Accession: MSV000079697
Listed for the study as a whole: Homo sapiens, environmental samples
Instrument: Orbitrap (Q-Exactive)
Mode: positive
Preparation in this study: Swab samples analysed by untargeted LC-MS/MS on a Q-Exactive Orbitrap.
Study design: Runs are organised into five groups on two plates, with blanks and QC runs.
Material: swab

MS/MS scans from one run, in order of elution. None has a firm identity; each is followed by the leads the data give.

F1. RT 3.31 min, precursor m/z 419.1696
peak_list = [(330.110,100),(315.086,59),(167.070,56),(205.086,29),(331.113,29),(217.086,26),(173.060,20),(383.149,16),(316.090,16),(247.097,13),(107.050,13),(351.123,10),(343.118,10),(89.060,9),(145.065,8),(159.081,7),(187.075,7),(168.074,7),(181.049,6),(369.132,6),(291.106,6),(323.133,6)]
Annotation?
Likely syringaresinol, COc1cc(C2OCC3C(c4cc(OC)c(O)c(OC)c4)OCC23)cc(OC)c1O or a close isomer (C22H26O8, [M+H]+). Confidence 0.78.
Candidates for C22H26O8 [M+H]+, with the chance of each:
  0.33 syringaresinol, COc1cc(C2OCC3C(c4cc(OC)c(O)c(OC)c4)OCC23)cc(OC)c1O
  0.67 other
Peak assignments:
  89.060 C4H9O2+
  107.050 C7H7O+
  145.065 C10H9O+
  159.081 C11H11O+
  167.070 C9H11O3+
  173.060 C11H9O2+
  181.049 C9H9O4+
  187.075 C12H11O2+
  205.086 C12H13O3+
  217.086 C13H13O3+
  247.097 C14H15O4+
  315.086 C17H15O6+
  330.110 C18H18O6+•
  343.118 C19H19O6+ (C3H8O2 lost)
  351.123 C21H19O5+ (CH8O3 lost)
  369.132 C21H21O6+ (CH6O2 lost)
  383.149 C22H23O6+ (2 H2O lost)

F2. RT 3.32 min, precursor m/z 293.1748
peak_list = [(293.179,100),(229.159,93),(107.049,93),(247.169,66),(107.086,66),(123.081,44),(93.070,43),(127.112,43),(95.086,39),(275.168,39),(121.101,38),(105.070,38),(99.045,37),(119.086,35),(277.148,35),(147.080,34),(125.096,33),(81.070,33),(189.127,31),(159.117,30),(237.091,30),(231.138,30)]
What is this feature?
Neutral losses: CH2O2 to 247.169, CH2O2 + H2O to 229.159. Tentative formulas, best first: C17H25O4+ (score 0.89, explains 87%). If C17H25O4+: main product ions: 247.169 C16H23O2+, 231.138 C15H19O2+, 229.159 C16H21O+, 189.127 C13H17O+, 159.117 C12H15+, 147.080 C10H11O+, 127.112 C8H15O+, 125.096 C8H13O+, 123.081 C8H11O+, 121.101 C9H13+, 119.086 C9H11+, 107.086 C8H11+, 107.049 C7H7O+, 105.070 C8H9+, 99.045 C5H7O2+, 95.086 C7H11+, 93.070 C7H9+, 81.070 C6H9+. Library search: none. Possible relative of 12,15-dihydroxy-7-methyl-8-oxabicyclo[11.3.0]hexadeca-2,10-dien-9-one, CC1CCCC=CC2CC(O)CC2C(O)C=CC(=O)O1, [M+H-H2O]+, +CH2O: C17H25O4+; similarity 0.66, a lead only.

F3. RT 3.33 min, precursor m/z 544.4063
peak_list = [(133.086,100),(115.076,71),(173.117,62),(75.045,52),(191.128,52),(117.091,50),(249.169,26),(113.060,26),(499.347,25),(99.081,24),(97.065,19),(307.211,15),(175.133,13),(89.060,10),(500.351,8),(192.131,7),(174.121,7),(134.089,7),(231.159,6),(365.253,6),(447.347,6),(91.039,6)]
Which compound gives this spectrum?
Likely formula C26H54O10 ([M+NH4]+, ion C26H58NO10+). Confidence 0.86.
Peak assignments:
  75.045 C3H7O2+
  89.060 C4H9O2+
  91.039 C3H7O3+
  97.065 C6H9O+
  99.081 C6H11O+
  113.060 C6H9O2+
  115.076 C6H11O2+
  117.091 C6H13O2+
  173.117 C9H17O3+
  175.133 C9H19O3+
  191.128 C9H19O4+
  231.159 C12H23O4+
  249.169 C12H25O5+
  499.347 C24H51O10+ (C2H7N lost)

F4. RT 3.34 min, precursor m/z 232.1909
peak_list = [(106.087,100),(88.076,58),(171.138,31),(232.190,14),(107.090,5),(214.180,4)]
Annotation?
[M+H]+ of C12H25NO3, probably N,N-bis(2-hydroxyethyl)octanamide, CCCCCCCC(=O)N(CCO)CCO. Class: Fatty Acyls. Confidence 0.78.
Candidates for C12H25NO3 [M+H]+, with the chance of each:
  0.78 N,N-bis(2-hydroxyethyl)octanamide, CCCCCCCC(=O)N(CCO)CCO
  0.22 other
Peak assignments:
  88.076 C4H10NO+
  106.087 C4H12NO2+ from *N(CCO)CCO
  171.138 C10H19O2+ (C2H7NO lost)
  214.180 C12H24NO2+ (H2O lost)
  232.190 C12H26NO3+ precursor

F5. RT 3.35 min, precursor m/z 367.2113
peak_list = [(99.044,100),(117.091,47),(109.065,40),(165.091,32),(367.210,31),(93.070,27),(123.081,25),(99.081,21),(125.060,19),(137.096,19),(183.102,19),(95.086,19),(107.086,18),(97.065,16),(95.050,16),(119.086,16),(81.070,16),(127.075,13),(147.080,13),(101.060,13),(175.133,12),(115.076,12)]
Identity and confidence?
The ion is C20H31O6+. A better scan would help confirm this. Confidence 0.91.
Peak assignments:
  81.070 C6H9+
  93.070 C7H9+
  95.050 C6H7O+
  95.086 C7H11+
  97.065 C6H9O+
  99.044 C5H7O2+
  99.081 C6H11O+
  101.060 C5H9O2+
  107.086 C8H11+
  109.065 C7H9O+
  115.076 C6H11O2+
  117.091 C6H13O2+
  119.086 C9H11+
  123.081 C8H11O+
  125.060 C7H9O2+
  127.075 C7H11O2+
  137.096 C9H13O+
  147.080 C10H11O+
  165.091 C10H13O2+
  175.133 C9H19O3+
  183.102 C10H15O3+
  367.210 C20H31O6+ precursor

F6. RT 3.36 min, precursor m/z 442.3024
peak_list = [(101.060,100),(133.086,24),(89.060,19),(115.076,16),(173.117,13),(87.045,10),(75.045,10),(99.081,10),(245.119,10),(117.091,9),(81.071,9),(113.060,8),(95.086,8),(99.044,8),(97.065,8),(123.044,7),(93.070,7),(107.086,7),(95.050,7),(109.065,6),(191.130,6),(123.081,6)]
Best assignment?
Likely formula C20H40O9 ([M+NH4]+, ion C20H44NO9+). A better scan would help confirm this. Confidence 0.73.
Peak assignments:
  75.045 C3H7O2+
  81.071 C6H9+
  87.045 C4H7O2+
  89.060 C4H9O2+
  93.070 C7H9+
  95.050 C6H7O+
  95.086 C7H11+
  97.065 C6H9O+
  99.044 C5H7O2+
  99.081 C6H11O+
  101.060 C5H9O2+
  107.086 C8H11+
  109.065 C7H9O+
  113.060 C6H9O2+
  115.076 C6H11O2+
  117.091 C6H13O2+
  123.044 C7H7O2+
  123.081 C8H11O+
  173.117 C9H17O3+

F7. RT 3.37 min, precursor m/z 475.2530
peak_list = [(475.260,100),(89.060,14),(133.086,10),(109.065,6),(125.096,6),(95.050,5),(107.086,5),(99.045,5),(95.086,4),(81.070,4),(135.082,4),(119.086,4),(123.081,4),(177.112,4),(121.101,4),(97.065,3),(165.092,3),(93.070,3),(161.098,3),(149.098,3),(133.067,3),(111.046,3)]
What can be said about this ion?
By mass alone: 165.092 C10H13O2+, 125.096 C8H13O+, 123.081 C8H11O+, 121.101 C9H13+, 119.086 C9H11+, 109.065 C7H9O+, 107.086 C8H11+, 99.045 C5H7O2+, 97.065 C6H9O+, 95.086 C7H11+, 95.050 C6H7O+, 93.070 C7H9+, 89.060 C4H9O2+, 81.070 C6H9+. Commonly read as 89.060 (polyethylene glycol unit), though other structures fit. Formula: undetermined. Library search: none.

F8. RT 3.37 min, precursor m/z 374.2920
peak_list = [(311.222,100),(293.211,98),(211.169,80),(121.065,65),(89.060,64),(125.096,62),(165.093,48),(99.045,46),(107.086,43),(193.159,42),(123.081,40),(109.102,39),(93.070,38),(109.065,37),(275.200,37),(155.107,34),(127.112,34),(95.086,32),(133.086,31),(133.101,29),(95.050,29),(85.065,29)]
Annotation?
Best ion formula, uncertain: C20H40NO5+. A better scan would help confirm this. Confidence 0.74.
Peak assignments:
  85.065 C5H9O+
  93.070 C7H9+
  95.050 C6H7O+
  95.086 C7H11+
  99.045 C5H7O2+
  107.086 C8H11+
  109.065 C7H9O+
  109.102 C8H13+
  121.065 C8H9O+
  123.081 C8H11O+
  125.096 C8H13O+
  127.112 C8H15O+
  155.107 C9H15O2+
  193.159 C13H21O+
  211.169 C13H23O2+
  275.200 C18H27O2+ (C2H13NO3 lost)
  293.211 C18H29O3+ (C2H11NO2 lost)
  311.222 C18H31O4+ (C2H9NO lost)

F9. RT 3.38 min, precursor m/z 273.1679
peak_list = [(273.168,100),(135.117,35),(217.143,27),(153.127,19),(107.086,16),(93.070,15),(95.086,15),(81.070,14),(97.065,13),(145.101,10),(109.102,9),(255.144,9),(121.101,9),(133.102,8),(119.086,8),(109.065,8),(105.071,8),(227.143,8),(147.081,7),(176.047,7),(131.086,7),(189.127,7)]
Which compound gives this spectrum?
By mass alone: 153.127 C10H17O+, 145.101 C11H13+, 135.117 C10H15+, 131.086 C10H11+, 121.101 C9H13+, 119.086 C9H11+, 109.102 C8H13+, 107.086 C8H11+, 95.086 C7H11+, 93.070 C7H9+, 81.070 C6H9+. Formula: undetermined. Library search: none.

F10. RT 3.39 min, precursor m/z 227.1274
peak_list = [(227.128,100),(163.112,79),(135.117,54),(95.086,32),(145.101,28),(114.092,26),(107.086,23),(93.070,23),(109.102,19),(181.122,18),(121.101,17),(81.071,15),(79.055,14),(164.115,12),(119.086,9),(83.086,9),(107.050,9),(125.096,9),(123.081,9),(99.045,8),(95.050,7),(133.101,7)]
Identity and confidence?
Likely formula C12H18O4 ([M+H]+, ion C12H19O4+). Confidence 0.84.
Peak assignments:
  79.055 C6H7+
  81.071 C6H9+
  83.086 C6H11+
  93.070 C7H9+
  95.050 C6H7O+
  95.086 C7H11+
  99.045 C5H7O2+
  107.050 C7H7O+
  107.086 C8H11+
  109.102 C8H13+
  119.086 C9H11+
  121.101 C9H13+
  123.081 C8H11O+
  125.096 C8H13O+
  135.117 C10H15+ (C2H4O4 lost)
  145.101 C11H13+ (CH6O4 lost)
  163.112 C11H15O+ (CH2O2 + H2O lost)
  181.122 C11H17O2+ (CH2O2 lost)
  227.128 C12H19O4+ precursor

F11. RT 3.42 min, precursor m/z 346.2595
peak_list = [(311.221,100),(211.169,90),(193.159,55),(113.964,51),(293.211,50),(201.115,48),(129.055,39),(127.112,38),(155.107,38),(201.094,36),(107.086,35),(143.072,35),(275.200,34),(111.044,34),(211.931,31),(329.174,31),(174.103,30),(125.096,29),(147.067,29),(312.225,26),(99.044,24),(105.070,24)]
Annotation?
Likely formula C18H32O5 ([M+NH4]+, ion C18H36NO5+). Confidence 0.84.
Peak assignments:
  99.044 C5H7O2+
  105.070 C8H9+
  107.086 C8H11+
  111.044 C6H7O2+
  125.096 C8H13O+
  127.112 C8H15O+
  129.055 C6H9O3+
  155.107 C9H15O2+
  211.169 C13H23O2+
  275.200 C18H27O2+ (H9NO3 lost)
  293.211 C18H29O3+ (2 H2O + NH3 lost)
  311.221 C18H31O4+ (H2O + NH3 lost)

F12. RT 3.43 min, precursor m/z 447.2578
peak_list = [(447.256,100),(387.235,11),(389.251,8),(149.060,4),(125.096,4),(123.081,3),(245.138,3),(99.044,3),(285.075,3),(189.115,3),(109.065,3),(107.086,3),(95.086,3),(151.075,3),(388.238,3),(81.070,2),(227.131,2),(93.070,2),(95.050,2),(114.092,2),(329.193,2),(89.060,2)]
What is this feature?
By mass alone: 125.096 C8H13O+, 123.081 C8H11O+, 114.092 C6H12NO+, 109.065 C7H9O+, 107.086 C8H11+, 99.044 C5H7O2+, 95.086 C7H11+, 95.050 C6H7O+, 93.070 C7H9+, 89.060 C4H9O2+, 81.070 C6H9+. Commonly read as 89.060 (polyethylene glycol unit), though other structures fit. Formula: undetermined. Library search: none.

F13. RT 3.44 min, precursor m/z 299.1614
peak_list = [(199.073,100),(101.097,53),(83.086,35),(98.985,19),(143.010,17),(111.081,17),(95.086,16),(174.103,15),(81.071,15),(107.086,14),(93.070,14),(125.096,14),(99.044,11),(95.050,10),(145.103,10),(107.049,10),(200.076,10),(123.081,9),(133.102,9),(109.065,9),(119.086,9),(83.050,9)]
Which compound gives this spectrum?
Tentatively Bis(2-butoxyethyl) hydrogen phosphate, CCCCOCCOP(=O)(O)OCCOCCCC (C12H27O6P, [M+H]+). Confidence 0.57.
Candidates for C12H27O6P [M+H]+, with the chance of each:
  0.57 Bis(2-butoxyethyl) hydrogen phosphate, CCCCOCCOP(=O)(O)OCCOCCCC
  0.43 other
Peak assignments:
  81.071 C6H9+
  83.050 C5H7O+
  83.086 C6H11+
  93.070 C7H9+
  95.050 C6H7O+
  95.086 C7H11+
  98.985 H4O4P+
  99.044 C5H7O2+
  101.097 C6H13O+
  107.049 C7H7O+
  107.086 C8H11+
  109.065 C7H9O+
  111.081 C7H11O+
  119.086 C9H11+
  123.081 C8H11O+
  125.096 C8H13O+
  143.010 C2H8O5P+
  199.073 C6H16O5P+

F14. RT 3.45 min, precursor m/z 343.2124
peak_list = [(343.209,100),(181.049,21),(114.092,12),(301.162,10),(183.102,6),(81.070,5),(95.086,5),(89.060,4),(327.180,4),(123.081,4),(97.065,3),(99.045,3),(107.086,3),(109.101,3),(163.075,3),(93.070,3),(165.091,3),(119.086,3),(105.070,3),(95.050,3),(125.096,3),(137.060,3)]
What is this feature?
By mass alone: 125.096 C8H13O+, 123.081 C8H11O+, 119.086 C9H11+, 114.092 C6H12NO+, 109.101 C8H13+, 107.086 C8H11+, 105.070 C8H9+, 99.045 C5H7O2+, 97.065 C6H9O+, 95.086 C7H11+, 95.050 C6H7O+, 93.070 C7H9+, 89.060 C4H9O2+, 81.070 C6H9+. Commonly read as 89.060 (polyethylene glycol unit), though other structures fit. Formula: undetermined. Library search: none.

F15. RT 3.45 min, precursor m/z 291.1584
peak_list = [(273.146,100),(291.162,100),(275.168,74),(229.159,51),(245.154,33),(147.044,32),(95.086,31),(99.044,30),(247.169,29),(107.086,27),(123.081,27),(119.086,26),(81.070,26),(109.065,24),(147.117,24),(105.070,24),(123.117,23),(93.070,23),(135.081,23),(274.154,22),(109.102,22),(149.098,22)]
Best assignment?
Neutral losses: CO2 to 247.169, CH2O2 to 245.154. By mass alone: 147.117 C11H15+, 135.081 C9H11O+, 123.117 C9H15+, 123.081 C8H11O+, 119.086 C9H11+, 109.102 C8H13+, 109.065 C7H9O+, 107.086 C8H11+, 105.070 C8H9+, 99.044 C5H7O2+, 95.086 C7H11+, 93.070 C7H9+, 81.070 C6H9+. Formula: undetermined. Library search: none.

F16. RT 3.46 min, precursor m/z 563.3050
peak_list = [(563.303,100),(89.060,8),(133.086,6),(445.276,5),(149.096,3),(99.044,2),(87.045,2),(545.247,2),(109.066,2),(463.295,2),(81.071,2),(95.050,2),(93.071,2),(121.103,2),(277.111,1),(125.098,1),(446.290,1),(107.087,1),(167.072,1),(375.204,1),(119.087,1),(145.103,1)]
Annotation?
The ion is C25H48NaO12+. This ion alone may not settle the call.

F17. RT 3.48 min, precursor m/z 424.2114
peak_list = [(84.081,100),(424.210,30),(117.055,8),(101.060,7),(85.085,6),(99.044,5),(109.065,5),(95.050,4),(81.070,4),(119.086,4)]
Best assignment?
Likely formula C25H29NO5 ([M+H]+, ion C25H30NO5+). Confidence 0.75.
Candidates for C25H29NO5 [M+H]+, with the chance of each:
  0.32 COc1ccc(C2CC(OC(=O)C=Cc3ccc(O)cc3)CC3CCCCN32)cc1O
  0.68 other
Peak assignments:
  81.070 C6H9+
  84.081 C5H10N+
  95.050 C6H7O+
  99.044 C5H7O2+
  101.060 C5H9O2+
  109.065 C7H9O+
  117.055 C5H9O3+
  119.086 C9H11+
  424.210 C25H30NO5+ precursor

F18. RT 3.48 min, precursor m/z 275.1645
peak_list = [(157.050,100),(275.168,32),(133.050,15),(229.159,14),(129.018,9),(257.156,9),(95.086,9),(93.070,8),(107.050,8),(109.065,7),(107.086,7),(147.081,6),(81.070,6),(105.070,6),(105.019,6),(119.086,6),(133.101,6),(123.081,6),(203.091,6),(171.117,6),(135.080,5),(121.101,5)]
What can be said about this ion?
Best ion formula, uncertain: C17H23O3+. Much of the strong signal is not assigned to this ion.

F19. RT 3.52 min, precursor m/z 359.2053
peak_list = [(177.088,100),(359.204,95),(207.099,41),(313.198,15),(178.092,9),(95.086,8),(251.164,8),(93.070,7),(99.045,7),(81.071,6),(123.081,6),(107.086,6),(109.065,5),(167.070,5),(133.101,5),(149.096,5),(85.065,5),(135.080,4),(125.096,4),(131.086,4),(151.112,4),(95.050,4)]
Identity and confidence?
By mass alone: 123.081 C8H11O+, 109.065 C7H9O+, 107.086 C8H11+, 99.045 C5H7O2+, 95.086 C7H11+, 93.070 C7H9+, 81.071 C6H9+. Formula: undetermined. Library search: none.

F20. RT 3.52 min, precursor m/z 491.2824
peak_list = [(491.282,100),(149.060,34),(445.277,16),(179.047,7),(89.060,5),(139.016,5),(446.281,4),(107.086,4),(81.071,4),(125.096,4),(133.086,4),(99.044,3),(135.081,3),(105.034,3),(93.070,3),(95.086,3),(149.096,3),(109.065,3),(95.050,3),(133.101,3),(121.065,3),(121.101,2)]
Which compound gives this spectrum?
Best ion formula, uncertain: C22H44NaO10+. This ion alone may not settle the call. Confidence 0.63.
Peak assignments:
  81.071 C6H9+
  89.060 C4H9O2+
  93.070 C7H9+
  95.050 C6H7O+
  95.086 C7H11+
  99.044 C5H7O2+
  105.034 C7H5O+
  107.086 C8H11+
  109.065 C7H9O+
  121.065 C8H9O+
  121.101 C9H13+
  125.096 C8H13O+
  135.081 C9H11O+
  149.060 C9H9O2+
  149.096 C10H13O+
  445.277 C21H42NaO8+ (CH2O2 lost)
  491.282 C22H44NaO10+ precursor

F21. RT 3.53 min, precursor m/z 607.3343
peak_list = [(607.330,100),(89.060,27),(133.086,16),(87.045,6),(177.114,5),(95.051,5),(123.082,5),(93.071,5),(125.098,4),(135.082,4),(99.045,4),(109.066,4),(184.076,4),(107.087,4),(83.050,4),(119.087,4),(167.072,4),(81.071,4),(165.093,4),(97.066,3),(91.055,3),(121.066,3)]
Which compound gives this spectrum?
By mass alone: 121.066 C8H9O+, 89.060 C4H9O2+. Commonly read as 89.060 (polyethylene glycol unit), though other structures fit. Formula: undetermined. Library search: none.

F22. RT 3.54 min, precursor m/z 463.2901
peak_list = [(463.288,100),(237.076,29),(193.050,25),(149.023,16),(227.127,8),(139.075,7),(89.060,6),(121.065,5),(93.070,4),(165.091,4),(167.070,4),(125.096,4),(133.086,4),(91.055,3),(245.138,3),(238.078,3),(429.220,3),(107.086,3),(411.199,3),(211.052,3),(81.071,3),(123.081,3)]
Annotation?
By mass alone: 125.096 C8H13O+, 123.081 C8H11O+, 121.065 C8H9O+, 107.086 C8H11+, 93.070 C7H9+, 91.055 C7H7+, 89.060 C4H9O2+, 81.071 C6H9+. Commonly read as 89.060 (polyethylene glycol unit), though other structures fit. Formula: undetermined. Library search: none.
